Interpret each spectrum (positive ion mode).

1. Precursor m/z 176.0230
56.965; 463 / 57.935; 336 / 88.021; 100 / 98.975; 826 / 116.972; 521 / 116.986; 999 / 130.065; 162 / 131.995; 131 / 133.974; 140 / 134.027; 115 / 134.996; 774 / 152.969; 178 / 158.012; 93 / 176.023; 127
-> Likely inorganic or metal-containing ion. Confidence 0.80. RT 20 s.

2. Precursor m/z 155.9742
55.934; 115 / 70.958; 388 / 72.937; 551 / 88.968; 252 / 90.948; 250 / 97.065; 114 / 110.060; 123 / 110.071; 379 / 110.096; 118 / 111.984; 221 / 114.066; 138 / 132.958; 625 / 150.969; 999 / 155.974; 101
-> Likely inorganic or metal-containing ion. Confidence 0.80. RT 16 s.

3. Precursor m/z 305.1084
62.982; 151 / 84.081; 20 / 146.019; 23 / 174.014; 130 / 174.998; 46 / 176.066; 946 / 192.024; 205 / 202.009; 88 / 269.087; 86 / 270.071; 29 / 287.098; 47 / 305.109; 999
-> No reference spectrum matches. Formula candidates: C12H22N2O3PS+ (score 0.47, explains 90%). Neutral losses: C5H7NO3 to 176.066. RT 41 s.

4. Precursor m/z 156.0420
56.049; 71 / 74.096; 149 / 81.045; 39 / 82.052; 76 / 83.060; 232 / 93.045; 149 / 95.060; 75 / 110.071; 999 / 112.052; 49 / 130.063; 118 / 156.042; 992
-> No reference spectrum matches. No confident formula. Small ions: 93.045 C5H5N2+, 56.049 C3H6N+. RT 36 s.

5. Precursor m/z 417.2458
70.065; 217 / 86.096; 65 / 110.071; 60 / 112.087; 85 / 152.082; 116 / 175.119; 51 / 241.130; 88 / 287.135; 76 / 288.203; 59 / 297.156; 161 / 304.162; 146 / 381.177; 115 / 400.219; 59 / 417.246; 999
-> Tentatively Arg-Glu-Ile, CCC(C)C(NC(=O)C(CCC(=O)O)NC(=O)C(N)CCCN=C(N)N)C(=O)O or a related isomer (C17H32N6O6, [M+H]+). Class: Polypeptides. Confidence 0.50. RT 65 s.

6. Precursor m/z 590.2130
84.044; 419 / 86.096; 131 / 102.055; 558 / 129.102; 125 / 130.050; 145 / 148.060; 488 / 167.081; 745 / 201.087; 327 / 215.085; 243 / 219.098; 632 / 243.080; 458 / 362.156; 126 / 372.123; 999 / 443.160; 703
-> Likely formula C23H35N5O11S ([M+H]+, ion C23H36N5O11S+). Class: Polypeptides. This scan alone may not settle the call. Confidence 0.93. RT 56 s.
Possible structures for C23H35N5O11S [M+H]+ (probability): CSCCC(NC(=O)C1CCC(=O)N1)C(=O)NC(CCC(=O)O)C(=O)NC(C)C(=O)NC(CCC(=O)O)C(=O)O (in silico) (0.21) | other (0.79)

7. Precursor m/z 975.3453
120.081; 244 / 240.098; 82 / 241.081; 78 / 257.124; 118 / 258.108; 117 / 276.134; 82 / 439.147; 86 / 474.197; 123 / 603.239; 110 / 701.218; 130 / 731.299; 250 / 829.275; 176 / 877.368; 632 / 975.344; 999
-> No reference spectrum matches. No confident formula. Neutral losses: H3PO4 to 877.368. Small ions: 120.081 C8H10N+. Commonly read as 120.081 (phenylalanine immonium), though other structures fit. RT 51 s.

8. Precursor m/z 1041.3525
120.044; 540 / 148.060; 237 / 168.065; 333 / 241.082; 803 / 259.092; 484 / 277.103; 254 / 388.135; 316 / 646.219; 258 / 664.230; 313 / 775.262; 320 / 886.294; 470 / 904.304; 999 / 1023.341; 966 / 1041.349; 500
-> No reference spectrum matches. No confident formula. Neutral losses: H2O to 1023.341. Small ions: 168.065 C8H10NO3+, 148.060 C5H10NO4+. RT 27 s.

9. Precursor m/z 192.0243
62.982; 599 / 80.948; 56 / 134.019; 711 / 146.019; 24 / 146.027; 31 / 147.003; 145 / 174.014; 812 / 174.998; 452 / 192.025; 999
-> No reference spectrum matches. No confident formula. Neutral losses: NH3 to 174.998, H2O to 174.014, CH3NO to 147.003, C5H7NO3 to 62.982. RT 34 s.

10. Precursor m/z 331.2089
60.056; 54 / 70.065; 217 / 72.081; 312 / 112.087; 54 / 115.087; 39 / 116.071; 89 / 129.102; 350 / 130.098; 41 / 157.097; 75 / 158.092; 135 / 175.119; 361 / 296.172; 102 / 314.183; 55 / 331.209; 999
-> Tentatively glycylvalylarginine, CC(C)C(NC(=O)CN)C(=O)NC(CCCN=C(N)N)C(=O)O or a related isomer (C13H26N6O4, [M+H]+). Class: Polypeptides. Confidence 0.52. RT 61 s.
Possible structures for C13H26N6O4 [M+H]+ (probability): glycylvalylarginine, CC(C)C(NC(=O)CN)C(=O)NC(CCCN=C(N)N)C(=O)O (0.52) | other (0.48)

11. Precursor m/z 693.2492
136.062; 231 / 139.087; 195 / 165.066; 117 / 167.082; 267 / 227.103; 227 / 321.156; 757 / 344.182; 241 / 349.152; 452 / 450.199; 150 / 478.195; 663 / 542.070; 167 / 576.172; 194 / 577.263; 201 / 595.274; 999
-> Ion formula probably C26H42N6O14P+. Confidence 0.55. RT 56 s.
Possible structures for C26H41N6O14P [M+H]+ (probability): CC(NC(=O)C1CCC(=O)N1)C(=O)NC(COP(=O)(O)O)C(=O)N1CCCC1C(=O)NC(CCC(=O)O)C(=O)NC(C(=O)O)C(C)C (in silico) (0.13) | other (0.87)

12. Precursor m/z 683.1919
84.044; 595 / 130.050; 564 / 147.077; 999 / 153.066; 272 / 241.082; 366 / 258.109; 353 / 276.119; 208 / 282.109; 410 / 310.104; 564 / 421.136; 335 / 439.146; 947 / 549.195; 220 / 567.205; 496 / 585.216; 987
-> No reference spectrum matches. No confident formula. Neutral losses: H3PO4 to 585.216. Small ions: 153.066 C7H9N2O2+, 147.077 C5H11N2O3+, 130.050 C5H8NO3+, 84.044 C4H6NO+. Commonly read as 84.044 (glutamate or glutamine fragment), though other structures fit. RT 28 s.

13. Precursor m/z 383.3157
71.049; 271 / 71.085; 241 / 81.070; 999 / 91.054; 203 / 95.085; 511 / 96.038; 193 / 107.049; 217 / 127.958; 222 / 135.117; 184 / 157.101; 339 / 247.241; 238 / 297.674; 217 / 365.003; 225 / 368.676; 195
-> Likely formula C23H42O4 ([M+H]+, ion C23H43O4+). Confidence 0.80. RT 21 s.

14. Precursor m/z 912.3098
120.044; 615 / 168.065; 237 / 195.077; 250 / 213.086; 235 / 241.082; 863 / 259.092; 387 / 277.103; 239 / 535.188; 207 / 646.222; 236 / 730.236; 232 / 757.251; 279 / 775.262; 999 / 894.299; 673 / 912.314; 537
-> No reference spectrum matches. No confident formula. Neutral losses: H2O to 894.299. Small ions: 168.065 C8H10NO3+. RT 28 s.

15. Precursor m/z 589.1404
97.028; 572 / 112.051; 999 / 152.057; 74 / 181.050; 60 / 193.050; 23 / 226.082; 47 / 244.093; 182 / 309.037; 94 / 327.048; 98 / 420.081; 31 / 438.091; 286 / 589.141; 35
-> Tentatively Nc1ccn(C2OC(COP(=O)(O)OC3C(CO)OC(n4cnc5c(=O)[nH]c(N)nc54)C3O)C(O)C2O)c(=O)n1 or a related isomer (C19H25N8O12P, [M+H]+). Class: Pyrimidine nucleotides. Confidence 0.52. RT 64 s.
Possible structures for C19H25N8O12P [M+H]+ (probability): Nc1ccn(C2OC(COP(=O)(O)OC3C(CO)OC(n4cnc5c(=O)[nH]c(N)nc54)C3O)C(O)C2O)c(=O)n1 (0.16) | Nc1ccn(C2OC(CO)C(OP(=O)(O)OCC3OC(n4cnc5c(=O)[nH]c(N)nc54)C(O)C3O)C2O)c(=O)n1 (0.06) | N=c1ccn(C2OC(CO)C(O)C2OP(=O)(O)OCC2OC(n3cnc4c(O)nc(=N)[nH]c43)C(O)C2O)c(O)n1 (0.03) | other (0.75)

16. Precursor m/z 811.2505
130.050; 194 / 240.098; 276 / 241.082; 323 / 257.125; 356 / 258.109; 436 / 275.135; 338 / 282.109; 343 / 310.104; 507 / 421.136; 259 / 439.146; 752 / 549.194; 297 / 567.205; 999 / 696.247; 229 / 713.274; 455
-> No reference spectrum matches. No confident formula. Neutral losses: H3PO4 to 713.274. Small ions: 130.050 C5H8NO3+. RT 29 s.

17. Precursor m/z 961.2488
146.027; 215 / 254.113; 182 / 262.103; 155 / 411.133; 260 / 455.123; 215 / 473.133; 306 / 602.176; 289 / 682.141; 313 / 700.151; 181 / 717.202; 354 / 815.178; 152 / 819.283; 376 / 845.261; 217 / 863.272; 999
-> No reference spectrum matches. No confident formula. Neutral losses: H3PO4 to 863.272. RT 27 s.

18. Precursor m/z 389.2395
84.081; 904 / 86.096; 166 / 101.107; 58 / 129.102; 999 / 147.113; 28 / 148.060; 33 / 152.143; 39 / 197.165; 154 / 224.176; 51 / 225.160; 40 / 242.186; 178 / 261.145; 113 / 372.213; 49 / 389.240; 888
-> Tentatively Lys-Ile-Glu, CCC(C)C(NC(=O)C(N)CCCCN)C(=O)NC(CCC(=O)O)C(=O)O or a related isomer (C17H32N4O6, [M+H]+). Class: Polypeptides. Confidence 0.50. RT 49 s.
Possible structures for C17H32N4O6 [M+H]+ (probability): Lys-Ile-Glu, CCC(C)C(NC(=O)C(N)CCCCN)C(=O)NC(CCC(=O)O)C(=O)O (0.30) | Lys-Leu-Glu, CC(C)CC(NC(=O)C(N)CCCCN)C(=O)NC(CCC(=O)O)C(=O)O (0.11) | other (0.59)

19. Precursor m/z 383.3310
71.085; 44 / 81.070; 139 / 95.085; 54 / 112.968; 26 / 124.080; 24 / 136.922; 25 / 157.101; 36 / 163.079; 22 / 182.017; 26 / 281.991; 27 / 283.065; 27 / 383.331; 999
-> Likely formula C27H42O ([M+H]+, ion C27H43O+). Class: Steroids and steroid derivatives. Confidence 0.74. RT 18 s.
Possible structures for C27H42O [M+H]+ (probability): 3,5-cholestadien-7-one, CC(C)CCCC(C)C1CCC2C3C(=O)C=C4C=CCCC4(C)C3CCC12C (0.42) | CC(C)CCCC(C)C1CCC2C3C(C=O)=C4C=CCCC4(C)C3CCC12C (0.06) | other (0.52)

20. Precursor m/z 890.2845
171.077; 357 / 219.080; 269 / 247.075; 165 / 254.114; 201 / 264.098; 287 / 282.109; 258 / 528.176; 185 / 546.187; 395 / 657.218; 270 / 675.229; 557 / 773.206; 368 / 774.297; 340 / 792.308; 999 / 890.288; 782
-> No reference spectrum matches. No confident formula. Neutral losses: H3PO4 to 792.308. Small ions: 171.077 C7H11N2O3+. RT 52 s.

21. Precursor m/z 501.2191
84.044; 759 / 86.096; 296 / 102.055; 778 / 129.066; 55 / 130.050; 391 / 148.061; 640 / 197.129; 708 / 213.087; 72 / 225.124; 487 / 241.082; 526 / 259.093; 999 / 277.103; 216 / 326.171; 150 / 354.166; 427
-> Likely formula C21H32N4O10 ([M+H]+, ion C21H33N4O10+). Confidence 0.87. RT 59 s.
Possible structures for C21H32N4O10 [M+H]+ (probability): CC(C)CC(NC(=O)C1CCC(=O)N1)C(=O)NC(CCC(=O)O)C(=O)NC(CCC(=O)O)C(=O)O (in silico) (0.13) | CCC(C)C(NC(=O)C1CCC(=O)N1)C(=O)NC(CCC(=O)O)C(=O)NC(CCC(=O)O)C(=O)O (in silico) (0.05) | other (0.82)

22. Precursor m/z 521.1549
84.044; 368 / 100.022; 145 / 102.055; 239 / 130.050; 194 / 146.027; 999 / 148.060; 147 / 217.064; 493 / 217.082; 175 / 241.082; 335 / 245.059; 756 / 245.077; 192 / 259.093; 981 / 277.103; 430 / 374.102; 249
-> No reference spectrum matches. No confident formula. Small ions: 148.060 C5H10NO4+, 130.050 C5H8NO3+, 102.055 C4H8NO2+, 84.044 C4H6NO+. Commonly read as 84.044 (glutamate or glutamine fragment), though other structures fit. RT 30 s.

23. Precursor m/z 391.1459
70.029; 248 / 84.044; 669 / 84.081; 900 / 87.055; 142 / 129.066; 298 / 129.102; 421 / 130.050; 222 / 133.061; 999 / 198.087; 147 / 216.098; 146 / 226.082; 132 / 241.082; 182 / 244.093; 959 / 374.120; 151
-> Tentatively Asp-Gln-Glu, NC(=O)CCC(NC(=O)C(N)CC(=O)O)C(=O)NC(CCC(=O)O)C(=O)O or a related isomer (C14H22N4O9, [M+H]+). Confidence 0.51. RT 31 s.

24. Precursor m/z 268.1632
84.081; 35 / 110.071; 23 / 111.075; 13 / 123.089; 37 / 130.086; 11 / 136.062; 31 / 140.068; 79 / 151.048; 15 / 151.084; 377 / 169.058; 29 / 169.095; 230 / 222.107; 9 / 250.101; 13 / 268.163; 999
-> Tentatively Lysylvaline, CC(C)C(NC(=O)C(N)CCCCN)C(=O)O or a related isomer (C11H23N3O3, [M+Na]+). Class: Carboxylic acids and derivatives. Confidence 0.58. RT 42 s.
Possible structures for C11H23N3O3 [M+Na]+ (probability): Lysylvaline, CC(C)C(NC(=O)C(N)CCCCN)C(=O)O (0.22) | other (0.78)

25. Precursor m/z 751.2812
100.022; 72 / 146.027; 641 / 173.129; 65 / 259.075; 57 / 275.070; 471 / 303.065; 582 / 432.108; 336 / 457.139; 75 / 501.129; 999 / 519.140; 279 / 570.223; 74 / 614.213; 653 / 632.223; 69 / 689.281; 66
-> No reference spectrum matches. No confident formula. Small ions: 173.129 C8H17N2O2+. RT 55 s.

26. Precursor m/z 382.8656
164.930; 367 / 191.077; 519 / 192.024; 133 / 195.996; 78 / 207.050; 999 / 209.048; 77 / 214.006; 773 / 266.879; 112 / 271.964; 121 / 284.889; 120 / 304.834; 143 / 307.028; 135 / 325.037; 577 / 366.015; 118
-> Likely inorganic or metal-containing ion. This scan alone may not settle the call. Confidence 0.78. RT 33 s.

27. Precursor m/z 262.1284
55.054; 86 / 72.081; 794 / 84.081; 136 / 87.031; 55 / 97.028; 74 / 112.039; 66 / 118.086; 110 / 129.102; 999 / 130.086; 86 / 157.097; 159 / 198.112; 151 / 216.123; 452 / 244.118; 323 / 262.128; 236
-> Ion formula probably C11H20NO6+. This spectrum alone may not be enough to confirm it. Confidence 0.80. RT 48 s.
Possible structures for C11H21NO7 [M+H-H2O]+ (probability): N-(1-Deoxy-1-fructosyl)valine, CC(C)C(NCC1(O)OC(CO)C(O)C1O)C(=O)O (0.11) | CC(C)C(NCC(=O)C(O)C(O)C(O)CO)C(=O)O (0.07) | N-(1-deoxy-fructopyranos-1-yl)-valine betaine, CC(C)C(NCC1(O)OCC(O)C(O)C1O)C(=O)O (0.03) | other (0.79)

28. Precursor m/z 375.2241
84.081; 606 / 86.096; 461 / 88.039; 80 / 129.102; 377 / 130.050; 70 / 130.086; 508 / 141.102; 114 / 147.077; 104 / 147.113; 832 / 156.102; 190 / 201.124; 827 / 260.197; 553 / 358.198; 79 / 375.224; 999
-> Tentatively aspartylisoleucyllysine, CCC(C)C(NC(=O)C(N)CC(=O)O)C(=O)NC(CCCCN)C(=O)O or a related isomer (C16H30N4O6, [M+H]+). Class: Polypeptides. Confidence 0.52. RT 58 s.
Possible structures for C16H30N4O6 [M+H]+ (probability): aspartylisoleucyllysine, CCC(C)C(NC(=O)C(N)CC(=O)O)C(=O)NC(CCCCN)C(=O)O (0.06) | aspartylleucyllysine, CC(C)CC(NC(=O)C(N)CC(=O)O)C(=O)NC(CCCCN)C(=O)O (0.04) | other (0.90)

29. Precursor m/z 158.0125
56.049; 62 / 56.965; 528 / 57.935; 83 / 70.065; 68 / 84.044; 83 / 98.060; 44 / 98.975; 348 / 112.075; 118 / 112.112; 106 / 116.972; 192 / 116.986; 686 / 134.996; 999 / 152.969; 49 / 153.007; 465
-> Reads as calcium adduct ion (CaC4H8NO3+). Confidence 0.71. RT 16 s.

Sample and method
Instrument: Orbitrap Fusion Lumos
Preparation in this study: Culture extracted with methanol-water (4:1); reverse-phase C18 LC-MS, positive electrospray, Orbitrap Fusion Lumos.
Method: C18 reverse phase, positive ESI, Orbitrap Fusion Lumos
Material: culture
Treatment: cholic acid and deoxycholic acid without GR-7
Extract: methanol-water (4:1)
Run type: medium control
Dataset: Bile salt hydrolase Inhibitor (GR-7) and Cholic acid (CA)/Deoxycholic Acid (DCA) treated Bifidobacterium Samples
Tags: Bifidobacterium, Bile Acids, GR-7
Repository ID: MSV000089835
